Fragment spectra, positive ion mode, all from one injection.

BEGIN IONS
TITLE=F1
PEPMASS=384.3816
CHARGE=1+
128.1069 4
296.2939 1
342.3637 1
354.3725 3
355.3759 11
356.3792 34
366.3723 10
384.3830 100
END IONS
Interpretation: Tentative composition C24H50NO2+. RT 30.9 min.

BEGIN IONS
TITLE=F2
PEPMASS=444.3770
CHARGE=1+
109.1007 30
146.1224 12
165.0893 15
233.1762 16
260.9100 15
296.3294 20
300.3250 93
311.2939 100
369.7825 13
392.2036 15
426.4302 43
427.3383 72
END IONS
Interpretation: Ranked ion formulas (unconfirmed): C24H50N3O4+, score 0.17. RT 30.9 min.

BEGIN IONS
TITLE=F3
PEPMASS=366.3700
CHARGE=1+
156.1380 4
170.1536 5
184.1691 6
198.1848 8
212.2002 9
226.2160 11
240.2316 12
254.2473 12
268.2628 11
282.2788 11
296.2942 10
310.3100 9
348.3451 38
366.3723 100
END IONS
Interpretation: The ion is C24H48NO+. Likely class: Fatty Acyls. RT 30.8 min.
Peak assignments: 366.3723: C24H48NO+ precursor | 310.3100: C20H40NO+ (loss of C4H8) | 296.2942: C19H38NO+ (loss of C5H10) | 282.2788: C18H36NO+ (loss of C6H12) | 268.2628: C17H34NO+ (loss of C7H14) | 254.2473: C16H32NO+ (loss of C8H16) | 240.2316: C15H30NO+ (loss of C9H18) | 226.2160: C14H28NO+ (loss of C10H20) | 212.2002: C13H26NO+ (loss of C11H22) | 198.1848: C12H24NO+ (loss of C12H24) | 184.1691: C11H22NO+ (loss of C13H26) | 170.1536: C10H20NO+ (loss of C14H28) | 156.1380: C9H18NO+

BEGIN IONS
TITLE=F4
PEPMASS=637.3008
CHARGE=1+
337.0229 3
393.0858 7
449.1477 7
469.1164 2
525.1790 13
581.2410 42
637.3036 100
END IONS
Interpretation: Tentative composition C33H51O8P2+. RT 31.2 min.
Possible structures for C33H50O8P2 [M+H]+ (probability): CC(C)(C)c1ccc(OP2(=O)OCC3(CO2)COP(=O)(Oc2ccc(C(C)(C)C)cc2C(C)(C)C)OC3)c(C(C)(C)C)c1: 17% | other: 83%
Peak assignments: 637.3036: C33H51O8P2+ precursor | 581.2410: C29H43O8P2+ (loss of C4H8) | 525.1790: C25H35O8P2+ (loss of C8H16) | 449.1477: C19H31O8P2+ (loss of C14H20) | 393.0858: C15H23O8P2+

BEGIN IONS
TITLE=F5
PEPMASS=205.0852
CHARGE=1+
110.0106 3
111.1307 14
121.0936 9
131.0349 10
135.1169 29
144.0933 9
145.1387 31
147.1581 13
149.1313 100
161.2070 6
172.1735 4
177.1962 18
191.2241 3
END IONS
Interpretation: The ion is C12H13O3+. This scan alone may not settle the call. Much of the strong signal is not assigned to this ion. RT 30.6 min.

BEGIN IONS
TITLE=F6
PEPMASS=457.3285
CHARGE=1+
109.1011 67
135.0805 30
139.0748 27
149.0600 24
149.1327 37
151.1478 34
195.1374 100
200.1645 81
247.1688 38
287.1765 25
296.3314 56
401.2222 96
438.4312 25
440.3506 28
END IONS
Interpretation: Fragments with one fitting formula: 149.1327 C11H17+. RT 31.3 min.

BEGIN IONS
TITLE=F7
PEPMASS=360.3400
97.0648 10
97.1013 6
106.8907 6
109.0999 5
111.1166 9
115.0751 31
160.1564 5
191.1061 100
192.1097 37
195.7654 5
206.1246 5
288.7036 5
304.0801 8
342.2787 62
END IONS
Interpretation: Fragments with one fitting formula: 111.1166 C8H15+, 97.1013 C7H13+. RT 30.8 min.

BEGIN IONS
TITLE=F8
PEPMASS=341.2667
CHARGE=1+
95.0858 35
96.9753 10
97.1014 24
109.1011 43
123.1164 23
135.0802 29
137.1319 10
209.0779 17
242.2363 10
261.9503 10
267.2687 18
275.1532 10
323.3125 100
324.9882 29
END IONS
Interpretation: Losses from the precursor: C2H2O3 to 267.2687. Fragments with one fitting formula: 97.1014 C7H13+, 95.0858 C7H11+. RT 30.8 min.

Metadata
Species: Homo sapiens
Mass spectrometer: LTQ Orbitrap Velos
Sample: material: primary lung fibroblasts; method: lipidomics LC-MS/MS, HSST3 column, positive mode; treatment: icMERS-CoV infection; time: 24 h
Dataset: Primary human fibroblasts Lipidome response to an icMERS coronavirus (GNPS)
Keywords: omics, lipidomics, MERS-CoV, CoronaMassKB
